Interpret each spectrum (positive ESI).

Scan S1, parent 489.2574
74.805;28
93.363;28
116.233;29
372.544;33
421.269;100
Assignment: Best ion formula, uncertain: C22H43NaO8P+. Another ion of the same compound would help confirm this. RT = 6.8 min

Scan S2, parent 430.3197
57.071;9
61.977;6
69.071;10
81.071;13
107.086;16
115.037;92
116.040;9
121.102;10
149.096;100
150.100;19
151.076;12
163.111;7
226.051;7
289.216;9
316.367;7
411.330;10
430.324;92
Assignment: Low-mass fragments fit 151.076 C9H11O2+, 149.096 C10H13O+, 121.102 C9H13+, 107.086 C8H11+. RT = 6.8 min

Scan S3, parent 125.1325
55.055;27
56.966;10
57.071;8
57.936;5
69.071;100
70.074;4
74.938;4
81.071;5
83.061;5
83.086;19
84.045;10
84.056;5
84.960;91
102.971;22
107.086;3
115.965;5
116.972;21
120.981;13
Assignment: The ion is C9H17+. RT = 7.1 min

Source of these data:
Organism: Rattus norvegicus
Mass spectrometer: Q Exactive
Latitude and longitude as deposited: 42.06 N, 87.67 W
Method: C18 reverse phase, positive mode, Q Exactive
Time: time point 3
Strain: Sprague Dawley
Treatment: prebiotic diet (GOS and polydextrose)
Extract: methanol-water methanol-water (1:1)
Sleep: sleep deprivation
Material: feces
Data set: ONR Primary - Stool and Plasma
Keywords: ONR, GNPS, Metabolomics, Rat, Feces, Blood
